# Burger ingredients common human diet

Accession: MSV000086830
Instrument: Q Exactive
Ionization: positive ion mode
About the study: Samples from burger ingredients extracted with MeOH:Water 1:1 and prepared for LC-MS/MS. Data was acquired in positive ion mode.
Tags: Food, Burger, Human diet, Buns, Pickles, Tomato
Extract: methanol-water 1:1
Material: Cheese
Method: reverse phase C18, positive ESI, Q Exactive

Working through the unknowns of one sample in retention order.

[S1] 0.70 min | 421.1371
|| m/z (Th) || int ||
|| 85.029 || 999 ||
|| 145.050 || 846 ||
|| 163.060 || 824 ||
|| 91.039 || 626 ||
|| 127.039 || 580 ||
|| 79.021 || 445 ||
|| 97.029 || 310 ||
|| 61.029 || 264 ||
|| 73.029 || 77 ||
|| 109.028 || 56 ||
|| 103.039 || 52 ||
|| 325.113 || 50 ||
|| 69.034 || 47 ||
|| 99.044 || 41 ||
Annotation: Small ions: 163.060 C6H11O5+, 145.050 C6H9O4+, 127.039 C6H7O3+, 109.028 C6H5O2+, 103.039 C4H7O3+, 97.029 C5H5O2+, 91.039 C3H7O3+, 85.029 C4H5O2+, 73.029 C3H5O2+, 61.029 C2H5O2+. Often a marker: 163.060 (hexose oxonium); isomers are possible. Candidate ion formulas, none certain: C14H29O12S+ 0.08. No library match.

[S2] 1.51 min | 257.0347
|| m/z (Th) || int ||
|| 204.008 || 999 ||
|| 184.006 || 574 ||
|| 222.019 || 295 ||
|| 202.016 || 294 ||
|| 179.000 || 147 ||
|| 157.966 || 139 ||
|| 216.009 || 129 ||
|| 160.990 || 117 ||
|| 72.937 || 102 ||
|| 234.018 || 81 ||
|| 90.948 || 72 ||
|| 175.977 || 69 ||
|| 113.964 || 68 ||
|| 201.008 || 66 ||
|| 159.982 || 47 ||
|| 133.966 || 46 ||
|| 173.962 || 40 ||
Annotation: Likely iron adduct ion: FeC9H15NO4+. Confidence 0.95.

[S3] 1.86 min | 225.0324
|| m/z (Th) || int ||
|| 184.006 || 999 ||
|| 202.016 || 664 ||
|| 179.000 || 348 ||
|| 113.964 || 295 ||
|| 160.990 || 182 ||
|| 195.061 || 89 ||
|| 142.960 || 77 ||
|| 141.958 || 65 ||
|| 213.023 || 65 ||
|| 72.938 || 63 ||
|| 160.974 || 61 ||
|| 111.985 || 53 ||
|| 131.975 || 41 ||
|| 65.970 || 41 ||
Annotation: Likely iron adduct ion: FeC8H13N2O2+. Confidence 0.86.

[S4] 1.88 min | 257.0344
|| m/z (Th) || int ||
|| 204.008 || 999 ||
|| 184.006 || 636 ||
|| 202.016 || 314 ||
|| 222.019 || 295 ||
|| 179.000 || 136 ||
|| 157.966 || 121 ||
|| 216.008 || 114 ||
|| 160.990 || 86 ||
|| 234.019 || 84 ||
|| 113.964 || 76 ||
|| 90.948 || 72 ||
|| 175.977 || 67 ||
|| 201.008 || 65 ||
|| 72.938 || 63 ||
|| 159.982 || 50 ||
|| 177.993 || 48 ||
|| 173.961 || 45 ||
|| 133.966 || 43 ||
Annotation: Likely iron adduct ion: FeC9H15NO4+. Confidence 0.95.

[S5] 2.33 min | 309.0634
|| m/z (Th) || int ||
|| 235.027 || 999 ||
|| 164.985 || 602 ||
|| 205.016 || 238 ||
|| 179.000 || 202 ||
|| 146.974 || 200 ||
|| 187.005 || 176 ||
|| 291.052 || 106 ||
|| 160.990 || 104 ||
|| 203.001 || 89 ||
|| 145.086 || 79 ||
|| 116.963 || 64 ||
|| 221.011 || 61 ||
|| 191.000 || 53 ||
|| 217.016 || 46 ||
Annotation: Losses from the precursor: H2O to 291.052. Small ions: 145.086 C7H13O3+. No formula scored well. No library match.

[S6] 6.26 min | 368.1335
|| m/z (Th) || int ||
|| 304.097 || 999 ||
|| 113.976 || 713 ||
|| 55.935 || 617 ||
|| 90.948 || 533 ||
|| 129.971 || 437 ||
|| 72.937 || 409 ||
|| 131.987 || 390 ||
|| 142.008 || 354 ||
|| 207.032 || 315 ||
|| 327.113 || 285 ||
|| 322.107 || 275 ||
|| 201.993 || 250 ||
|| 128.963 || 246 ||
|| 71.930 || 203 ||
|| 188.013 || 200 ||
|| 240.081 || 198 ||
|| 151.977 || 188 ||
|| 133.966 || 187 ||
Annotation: Likely iron adduct ion: FeC17H30NO2S+. Confidence 0.82.

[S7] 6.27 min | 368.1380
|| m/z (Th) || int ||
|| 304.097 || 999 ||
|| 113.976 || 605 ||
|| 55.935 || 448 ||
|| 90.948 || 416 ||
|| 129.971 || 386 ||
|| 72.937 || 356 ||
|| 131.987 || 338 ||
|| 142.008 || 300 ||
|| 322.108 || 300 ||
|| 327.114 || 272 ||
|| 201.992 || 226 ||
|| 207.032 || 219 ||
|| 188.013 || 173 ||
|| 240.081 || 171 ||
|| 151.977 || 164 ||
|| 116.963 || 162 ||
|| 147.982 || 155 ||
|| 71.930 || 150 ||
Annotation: Likely iron adduct ion: FeC13H30NO7+. Confidence 0.83.

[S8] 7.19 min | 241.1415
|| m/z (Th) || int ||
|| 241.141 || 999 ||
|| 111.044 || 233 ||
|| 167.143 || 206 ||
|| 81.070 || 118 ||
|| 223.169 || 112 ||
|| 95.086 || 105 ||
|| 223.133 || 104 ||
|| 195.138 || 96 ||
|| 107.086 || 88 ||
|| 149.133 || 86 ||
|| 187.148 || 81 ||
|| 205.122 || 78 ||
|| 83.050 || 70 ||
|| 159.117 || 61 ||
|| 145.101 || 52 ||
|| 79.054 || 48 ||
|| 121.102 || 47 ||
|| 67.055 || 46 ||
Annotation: Ion C11H22NaO4+, likely [M+Na]+ of C11H22O4; structure open. Another ion of the same compound would help confirm this. Confidence 0.82.
Peak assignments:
  241.141: precursor
  167.143: C11H19O+ (loss of H3NaO3)
  149.133: C11H17+ (loss of H5NaO4)
  145.101: C11H13+ (loss of H9NaO4)
  121.102: C9H13+ (loss of C2H9NaO4)
  111.044: C6H7O2+ (loss of C5H15NaO2)
  107.086: C8H11+ (loss of C3H11NaO4)
  95.086: C7H11+ (loss of C4H11NaO4)
  83.050: C5H7O+ (loss of C6H15NaO3)
  81.070: C6H9+ (loss of C5H13NaO4)
  79.054: C6H7+ (loss of C5H15NaO4)
  67.055: C5H7+ (loss of C6H15NaO4)

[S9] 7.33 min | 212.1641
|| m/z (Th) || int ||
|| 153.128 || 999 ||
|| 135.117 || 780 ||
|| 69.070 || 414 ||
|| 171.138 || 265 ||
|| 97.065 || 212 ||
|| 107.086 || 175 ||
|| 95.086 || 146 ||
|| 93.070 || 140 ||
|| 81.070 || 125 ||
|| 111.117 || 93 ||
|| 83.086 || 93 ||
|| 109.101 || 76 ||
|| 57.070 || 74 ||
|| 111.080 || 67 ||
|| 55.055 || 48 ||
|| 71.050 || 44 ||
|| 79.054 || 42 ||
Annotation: Ion formula probably C12H22NO2+. Confidence 0.73.
Peak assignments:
  171.138: C10H19O2+ (loss of C2H3N)
  153.128: C10H17O+ (loss of C2H5NO)
  135.117: C10H15+ (loss of C2H7NO2)
  111.117: C8H15+ (loss of C4H7NO2)
  111.080: C7H11O+ (loss of C5H11NO)
  109.101: C8H13+ (loss of C4H9NO2)
  107.086: C8H11+ (loss of C4H11NO2)
  97.065: C6H9O+ (loss of C6H13NO)
  95.086: C7H11+ (loss of C5H11NO2)
  93.070: C7H9+ (loss of C5H13NO2)
  83.086: C6H11+ (loss of C6H11NO2)
  81.070: C6H9+ (loss of C6H13NO2)
  79.054: C6H7+ (loss of C6H15NO2)
  71.050: C4H7O+ (loss of C8H15NO)
  69.070: C5H9+ (loss of C7H13NO2)
  57.070: C4H9+ (loss of C8H13NO2)
  55.055: C4H7+ (loss of C8H15NO2)

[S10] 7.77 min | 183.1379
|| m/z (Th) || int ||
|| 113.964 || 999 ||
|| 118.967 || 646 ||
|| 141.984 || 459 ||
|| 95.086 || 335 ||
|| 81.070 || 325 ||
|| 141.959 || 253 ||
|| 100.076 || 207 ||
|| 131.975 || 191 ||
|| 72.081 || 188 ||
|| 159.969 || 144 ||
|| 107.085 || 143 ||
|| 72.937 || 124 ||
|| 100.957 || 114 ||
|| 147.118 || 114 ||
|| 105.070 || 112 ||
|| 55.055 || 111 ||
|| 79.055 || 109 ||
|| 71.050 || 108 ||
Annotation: Composition C11H19O2+; not identified further. Much of the strong signal is not assigned to this ion.

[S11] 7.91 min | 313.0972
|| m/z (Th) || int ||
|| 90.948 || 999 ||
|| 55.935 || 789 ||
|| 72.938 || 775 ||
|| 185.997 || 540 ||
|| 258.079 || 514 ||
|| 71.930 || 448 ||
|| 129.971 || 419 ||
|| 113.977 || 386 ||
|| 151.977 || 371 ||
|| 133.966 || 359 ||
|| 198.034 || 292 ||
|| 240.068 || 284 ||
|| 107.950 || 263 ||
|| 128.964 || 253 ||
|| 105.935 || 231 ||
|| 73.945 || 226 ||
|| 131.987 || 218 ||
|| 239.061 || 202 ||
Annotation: Likely iron adduct ion: FeC13H23NO4+. Confidence 0.87.

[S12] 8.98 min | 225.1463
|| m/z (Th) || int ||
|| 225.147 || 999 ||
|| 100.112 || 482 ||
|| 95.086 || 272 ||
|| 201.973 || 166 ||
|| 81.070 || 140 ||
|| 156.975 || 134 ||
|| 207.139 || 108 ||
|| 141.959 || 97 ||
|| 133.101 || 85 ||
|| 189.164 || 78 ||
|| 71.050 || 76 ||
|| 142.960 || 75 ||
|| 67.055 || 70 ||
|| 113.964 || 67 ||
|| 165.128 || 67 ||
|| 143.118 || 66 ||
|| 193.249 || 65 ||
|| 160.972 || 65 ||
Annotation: Composition C11H22NaO3+; not identified further. Another ion of the same compound would help confirm this.

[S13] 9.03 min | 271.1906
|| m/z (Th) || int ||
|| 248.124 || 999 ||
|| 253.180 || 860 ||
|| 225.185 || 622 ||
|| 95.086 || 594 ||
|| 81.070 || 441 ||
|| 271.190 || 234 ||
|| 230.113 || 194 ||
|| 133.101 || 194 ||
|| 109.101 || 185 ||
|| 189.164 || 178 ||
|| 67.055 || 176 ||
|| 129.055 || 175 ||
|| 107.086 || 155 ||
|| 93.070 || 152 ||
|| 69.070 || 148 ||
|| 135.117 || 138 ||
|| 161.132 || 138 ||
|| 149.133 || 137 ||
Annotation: Ion C15H27O4+, likely [M+H]+ of C15H26O4; structure open. Confidence 0.79.
Peak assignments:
  271.190: precursor
  253.180: C15H25O3+ (loss of H2O)
  225.185: C14H25O2+ (loss of CH2O2)
  189.164: C14H21+ (loss of CH6O4)
  161.132: C12H17+ (loss of C3H10O4)
  149.133: C11H17+ (loss of C4H10O4)
  135.117: C10H15+ (loss of C5H12O4)
  133.101: C10H13+ (loss of C5H14O4)
  129.055: C6H9O3+ (loss of C9H18O)
  109.101: C8H13+ (loss of C7H14O4)
  107.086: C8H11+ (loss of C7H16O4)
  95.086: C7H11+ (loss of C8H16O4)
  93.070: C7H9+ (loss of C8H18O4)
  81.070: C6H9+ (loss of C9H18O4)
  69.070: C5H9+
  67.055: C5H7+

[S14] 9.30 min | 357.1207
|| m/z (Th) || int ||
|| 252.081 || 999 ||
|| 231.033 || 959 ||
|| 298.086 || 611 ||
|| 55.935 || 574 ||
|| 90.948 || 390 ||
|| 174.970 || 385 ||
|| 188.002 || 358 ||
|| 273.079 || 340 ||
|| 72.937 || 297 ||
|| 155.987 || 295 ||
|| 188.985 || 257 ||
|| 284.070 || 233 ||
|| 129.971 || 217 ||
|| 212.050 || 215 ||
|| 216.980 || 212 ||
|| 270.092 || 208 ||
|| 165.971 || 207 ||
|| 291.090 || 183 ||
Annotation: Likely iron adduct ion: FeC11H26N4O4Na+. Confidence 0.84.

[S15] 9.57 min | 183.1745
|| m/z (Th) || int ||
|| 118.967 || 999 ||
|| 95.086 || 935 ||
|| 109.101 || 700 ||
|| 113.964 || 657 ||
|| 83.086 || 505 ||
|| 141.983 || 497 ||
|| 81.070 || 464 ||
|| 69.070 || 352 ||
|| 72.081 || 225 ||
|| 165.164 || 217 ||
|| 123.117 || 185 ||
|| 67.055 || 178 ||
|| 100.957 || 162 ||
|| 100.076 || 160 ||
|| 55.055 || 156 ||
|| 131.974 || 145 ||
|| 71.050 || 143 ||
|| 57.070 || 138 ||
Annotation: Ion C12H23O+, likely [M+H]+ of C12H22O; structure open. Confidence 0.71.
Peak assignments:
  165.164: C12H21+ (loss of H2O)
  123.117: C9H15+ (loss of C3H8O)
  109.101: C8H13+ (loss of C4H10O)
  95.086: C7H11+ (loss of C5H12O)
  83.086: C6H11+ (loss of C6H12O)
  81.070: C6H9+ (loss of C6H14O)
  71.050: C4H7O+ (loss of C8H16)
  69.070: C5H9+ (loss of C7H14O)
  67.055: C5H7+ (loss of C7H16O)
  57.070: C4H9+ (loss of C8H14O)
  55.055: C4H7+ (loss of C8H16O)

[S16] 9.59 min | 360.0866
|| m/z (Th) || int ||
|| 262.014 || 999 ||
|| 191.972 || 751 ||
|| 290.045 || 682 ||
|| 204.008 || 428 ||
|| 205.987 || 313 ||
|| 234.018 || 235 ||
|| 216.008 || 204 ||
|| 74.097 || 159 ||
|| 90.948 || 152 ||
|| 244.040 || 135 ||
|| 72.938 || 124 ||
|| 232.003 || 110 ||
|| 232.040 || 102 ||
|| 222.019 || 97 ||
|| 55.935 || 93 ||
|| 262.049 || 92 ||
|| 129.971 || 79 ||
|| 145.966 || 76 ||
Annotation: Likely iron adduct ion: FeC14H24O7+. Confidence 0.85.

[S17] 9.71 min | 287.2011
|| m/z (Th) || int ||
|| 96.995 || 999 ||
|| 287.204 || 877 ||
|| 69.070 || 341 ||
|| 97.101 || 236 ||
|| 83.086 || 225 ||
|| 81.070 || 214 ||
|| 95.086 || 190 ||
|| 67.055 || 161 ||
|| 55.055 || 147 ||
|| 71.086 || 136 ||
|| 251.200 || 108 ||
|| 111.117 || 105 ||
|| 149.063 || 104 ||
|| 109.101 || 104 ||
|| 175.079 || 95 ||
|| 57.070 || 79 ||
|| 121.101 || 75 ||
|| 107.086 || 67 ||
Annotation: Small ions: 121.101 C9H13+, 111.117 C8H15+, 109.101 C8H13+, 107.086 C8H11+, 97.101 C7H13+, 95.086 C7H11+, 83.086 C6H11+, 81.070 C6H9+, 71.086 C5H11+, 69.070 C5H9+, 67.055 C5H7+, 57.070 C4H9+, 55.055 C4H7+. No formula scored well. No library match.

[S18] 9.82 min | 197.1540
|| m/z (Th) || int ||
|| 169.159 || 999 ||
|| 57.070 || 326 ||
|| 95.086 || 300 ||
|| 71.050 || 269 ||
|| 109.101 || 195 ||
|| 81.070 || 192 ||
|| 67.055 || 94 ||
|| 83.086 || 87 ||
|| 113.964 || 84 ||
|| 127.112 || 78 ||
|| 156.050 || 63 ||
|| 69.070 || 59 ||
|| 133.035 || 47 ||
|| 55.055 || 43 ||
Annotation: Tentatively 5-oxododecanoic Acid, CCCCCCCC(=O)CCCC(=O)O or a related isomer (C12H22O3, [M+H-H2O]+). Confidence 0.51.
Structure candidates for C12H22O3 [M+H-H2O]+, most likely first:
  5-oxododecanoic Acid, CCCCCCCC(=O)CCCC(=O)O: 0.25
  4-keto lauric acid, CCCCCCCCC(=O)CCC(=O)O: 0.03
  other: 0.72
Peak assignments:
  169.159: C11H21O+ (loss of CO)
  127.112: C8H15O+ (loss of C4H6O)
  109.101: C8H13+ (loss of C4H8O2)
  95.086: C7H11+ (loss of C5H10O2)
  83.086: C6H11+ (loss of C6H10O2)
  81.070: C6H9+ (loss of C6H12O2)
  71.050: C4H7O+ (loss of C8H14O)
  69.070: C5H9+ (loss of C7H12O2)
  67.055: C5H7+ (loss of C7H14O2)
  57.070: C4H9+ (loss of C8H12O2)
  55.055: C4H7+ (loss of C8H14O2)

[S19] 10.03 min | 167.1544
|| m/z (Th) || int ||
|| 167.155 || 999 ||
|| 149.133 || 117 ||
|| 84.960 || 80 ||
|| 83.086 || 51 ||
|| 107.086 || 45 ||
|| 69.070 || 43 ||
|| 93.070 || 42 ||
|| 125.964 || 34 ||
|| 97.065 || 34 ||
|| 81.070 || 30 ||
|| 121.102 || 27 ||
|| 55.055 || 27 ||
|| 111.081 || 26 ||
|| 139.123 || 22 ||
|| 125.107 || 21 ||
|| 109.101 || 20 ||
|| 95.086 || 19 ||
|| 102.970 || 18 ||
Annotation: Ion formula probably C10H19N2+. The call may need more than this one scan. Confidence 0.83.
Peak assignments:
  167.155: precursor
  139.123: C8H15N2+ (loss of C2H4)
  125.107: C7H13N2+ (loss of C3H6)
  121.102: C9H13+ (loss of CH6N2)
  109.101: C8H13+ (loss of C2H6N2)
  107.086: C8H11+ (loss of C2H8N2)
  95.086: C7H11+ (loss of C3H8N2)
  93.070: C7H9+ (loss of C3H10N2)
  83.086: C6H11+ (loss of C4H8N2)
  81.070: C6H9+ (loss of C4H10N2)
  69.070: C5H9+ (loss of C5H10N2)
  55.055: C4H7+ (loss of C6H12N2)

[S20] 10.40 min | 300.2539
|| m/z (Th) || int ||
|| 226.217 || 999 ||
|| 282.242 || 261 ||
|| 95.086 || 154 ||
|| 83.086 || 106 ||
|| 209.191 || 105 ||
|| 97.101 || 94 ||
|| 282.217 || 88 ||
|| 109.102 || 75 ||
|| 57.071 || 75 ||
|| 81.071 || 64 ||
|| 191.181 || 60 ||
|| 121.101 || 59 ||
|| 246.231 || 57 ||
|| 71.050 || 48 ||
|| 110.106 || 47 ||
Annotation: Ion C17H34NO3+, likely [M+H]+ of C17H33NO3; structure open. Confidence 0.80.
Structure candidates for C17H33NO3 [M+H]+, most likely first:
  CCC(=O)NCCCCCCCCCCCCCC(=O)O (in silico): 0.13
  other: 0.87
Peak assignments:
  226.217: C14H28NO+ (loss of C3H6O2)
  209.191: C14H25O+ (loss of C3H9NO2)
  121.101: C9H13+ (loss of C8H21NO3)
  109.102: C8H13+ (loss of C9H21NO3)
  97.101: C7H13+
  95.086: C7H11+
  83.086: C6H11+
  81.071: C6H9+
  71.050: C4H7O+
  57.071: C4H9+

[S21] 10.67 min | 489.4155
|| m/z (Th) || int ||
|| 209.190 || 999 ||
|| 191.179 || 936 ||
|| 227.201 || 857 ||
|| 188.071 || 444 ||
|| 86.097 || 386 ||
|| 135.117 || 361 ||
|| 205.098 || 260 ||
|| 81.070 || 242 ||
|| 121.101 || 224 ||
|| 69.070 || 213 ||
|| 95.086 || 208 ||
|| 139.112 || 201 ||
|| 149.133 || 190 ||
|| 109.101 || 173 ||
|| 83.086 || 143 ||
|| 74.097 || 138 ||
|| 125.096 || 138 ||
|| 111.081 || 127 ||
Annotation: Small ions: 149.133 C11H17+, 139.112 C9H15O+, 135.117 C10H15+, 125.096 C8H13O+, 121.101 C9H13+, 111.081 C7H11O+, 109.101 C8H13+, 95.086 C7H11+, 86.097 C5H12N+, 83.086 C6H11+, 81.070 C6H9+, 74.097 C4H12N+, 69.070 C5H9+. Often a marker: 86.097 (leucine or isoleucine immonium); isomers are possible. Candidate ion formulas, none certain: C29H53N4O2+ 0.09. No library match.

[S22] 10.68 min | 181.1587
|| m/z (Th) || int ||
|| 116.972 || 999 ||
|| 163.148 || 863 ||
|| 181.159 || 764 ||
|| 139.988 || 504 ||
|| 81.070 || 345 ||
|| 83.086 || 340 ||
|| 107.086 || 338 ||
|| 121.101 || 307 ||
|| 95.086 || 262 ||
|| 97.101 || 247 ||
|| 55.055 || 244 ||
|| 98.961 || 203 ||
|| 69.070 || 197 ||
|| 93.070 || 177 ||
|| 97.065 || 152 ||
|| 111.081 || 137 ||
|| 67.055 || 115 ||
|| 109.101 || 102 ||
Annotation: Composition C12H21O+; not identified further. Confidence 1.00.
Peak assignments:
  181.159: precursor
  163.148: C12H19+ (loss of H2O)
  121.101: C9H13+ (loss of C3H8O)
  111.081: C7H11O+ (loss of C5H10)
  109.101: C8H13+ (loss of C4H8O)
  107.086: C8H11+ (loss of C4H10O)
  97.101: C7H13+ (loss of C5H8O)
  97.065: C6H9O+ (loss of C6H12)
  95.086: C7H11+ (loss of C5H10O)
  93.070: C7H9+ (loss of C5H12O)
  83.086: C6H11+ (loss of C6H10O)
  81.070: C6H9+ (loss of C6H12O)
  69.070: C5H9+ (loss of C7H12O)
  67.055: C5H7+ (loss of C7H14O)
  55.055: C4H7+ (loss of C8H14O)

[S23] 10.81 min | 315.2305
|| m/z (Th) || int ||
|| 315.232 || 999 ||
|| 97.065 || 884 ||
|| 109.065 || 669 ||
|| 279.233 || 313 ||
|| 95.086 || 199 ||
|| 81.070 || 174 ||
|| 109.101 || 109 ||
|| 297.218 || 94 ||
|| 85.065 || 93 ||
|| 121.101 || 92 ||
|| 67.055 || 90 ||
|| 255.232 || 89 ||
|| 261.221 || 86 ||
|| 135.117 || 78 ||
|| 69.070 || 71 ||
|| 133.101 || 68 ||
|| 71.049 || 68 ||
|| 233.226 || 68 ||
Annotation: [M+H]+ of C21H30O2; best candidate, uncertain: progesterone, CC(=O)C1CCC2C3CCC4=CC(=O)CCC4(C)C3CCC12C. Confidence 0.52.
Structure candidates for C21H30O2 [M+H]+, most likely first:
  progesterone, CC(=O)C1CCC2C3CCC4=CC(=O)CCC4(C)C3CCC12C: 0.52
  CC(=O)C1CCC2C1CCC1(C)C2CCC2=CC(=O)CCC21C: 0.16
  CC(=O)C1CCC2C3CCC4=CC(=O)CCC4C3(C)CCC12C: 0.06
  CC(=O)C1CCC2C3CCC4=CCC(=O)CC4(C)C3CCC12C: 0.04
  other: 0.22
Peak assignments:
  315.232: precursor
  135.117: C10H15+ (loss of C11H16O2)
  133.101: C10H13+ (loss of C11H18O2)
  121.101: C9H13+ (loss of C12H18O2)
  109.101: C8H13+
  109.065: C7H9O+
  97.065: C6H9O+
  95.086: C7H11+
  85.065: C5H9O+
  81.070: C6H9+
  71.049: C4H7O+
  69.070: C5H9+
  67.055: C5H7+

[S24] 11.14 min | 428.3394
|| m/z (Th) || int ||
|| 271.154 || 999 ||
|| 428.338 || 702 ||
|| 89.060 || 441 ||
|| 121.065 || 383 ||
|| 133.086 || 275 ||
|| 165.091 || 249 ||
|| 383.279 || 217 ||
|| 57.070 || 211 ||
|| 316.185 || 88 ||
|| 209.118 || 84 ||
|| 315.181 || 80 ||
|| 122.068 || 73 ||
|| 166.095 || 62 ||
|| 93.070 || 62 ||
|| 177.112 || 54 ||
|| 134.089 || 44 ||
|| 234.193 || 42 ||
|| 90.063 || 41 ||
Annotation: Small ions: 165.091 C10H13O2+, 133.086 C6H13O3+, 121.065 C8H9O+, 93.070 C7H9+, 89.060 C4H9O2+, 57.070 C4H9+. Often a marker: 133.086 (polyethylene glycol unit), 89.060 (polyethylene glycol unit); isomers are possible. No formula scored well. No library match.

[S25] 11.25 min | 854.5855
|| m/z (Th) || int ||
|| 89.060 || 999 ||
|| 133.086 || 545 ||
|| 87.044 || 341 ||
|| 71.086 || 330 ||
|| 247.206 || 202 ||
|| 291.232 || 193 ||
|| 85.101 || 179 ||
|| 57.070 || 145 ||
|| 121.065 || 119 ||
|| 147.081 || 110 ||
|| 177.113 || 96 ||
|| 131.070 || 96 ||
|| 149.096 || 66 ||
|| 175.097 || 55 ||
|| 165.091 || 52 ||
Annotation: Tentatively CCCCCCCCCc1ccc(OCCOCCOCCOCCOCCOCCOCCOCCOCCOCCOCCOCCOCCOCCO)cc1 or a related isomer (C43H80O15, [M+NH4]+). Confidence 0.52.
Structure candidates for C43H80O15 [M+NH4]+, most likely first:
  CCCCCCCCCc1ccc(OCCOCCOCCOCCOCCOCCOCCOCCOCCOCCOCCOCCOCCOCCO)cc1: 0.33
  CCC(C)CCC(CC)c1ccc(OCCOCCOCCOCCOCCOCCOCCOCCOCCOCCOCCOCCOCCOCCO)cc1: 0.06
  CCCCCCC(C)(C)c1ccc(OCCOCCOCCOCCOCCOCCOCCOCCOCCOCCOCCOCCOCCOCCO)cc1: 0.04
  other: 0.57
Peak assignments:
  291.232: C19H31O2+
  247.206: C17H27O+
  177.113: C8H17O4+
  175.097: C8H15O4+
  165.091: C10H13O2+
  149.096: C10H13O+
  147.081: C10H11O+
  133.086: C6H13O3+
  131.070: C6H11O3+
  121.065: C8H9O+
  89.060: C4H9O2+
  87.044: C4H7O2+
  85.101: C6H13+
  71.086: C5H11+
  57.070: C4H9+

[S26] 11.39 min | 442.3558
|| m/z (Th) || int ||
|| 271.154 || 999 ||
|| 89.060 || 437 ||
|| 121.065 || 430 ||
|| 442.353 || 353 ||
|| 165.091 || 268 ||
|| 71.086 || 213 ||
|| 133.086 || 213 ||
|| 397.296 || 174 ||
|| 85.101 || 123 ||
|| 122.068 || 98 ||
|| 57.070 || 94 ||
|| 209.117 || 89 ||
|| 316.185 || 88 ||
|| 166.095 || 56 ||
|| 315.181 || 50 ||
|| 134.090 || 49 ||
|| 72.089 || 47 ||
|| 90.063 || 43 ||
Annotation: Small ions: 133.086 C6H13O3+, 121.065 C8H9O+, 89.060 C4H9O2+, 85.101 C6H13+, 71.086 C5H11+, 57.070 C4H9+. Often a marker: 133.086 (polyethylene glycol unit), 89.060 (polyethylene glycol unit); isomers are possible. No formula scored well. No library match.

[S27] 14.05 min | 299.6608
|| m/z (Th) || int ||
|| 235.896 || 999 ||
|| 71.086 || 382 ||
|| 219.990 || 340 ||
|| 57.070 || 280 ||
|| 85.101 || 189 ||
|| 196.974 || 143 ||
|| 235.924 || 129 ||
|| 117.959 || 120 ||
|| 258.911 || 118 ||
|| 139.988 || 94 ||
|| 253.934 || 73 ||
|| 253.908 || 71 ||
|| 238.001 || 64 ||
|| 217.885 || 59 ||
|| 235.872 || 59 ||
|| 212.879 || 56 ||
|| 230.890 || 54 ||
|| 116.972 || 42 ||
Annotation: Likely inorganic or metal-containing ion. Confidence 0.80.
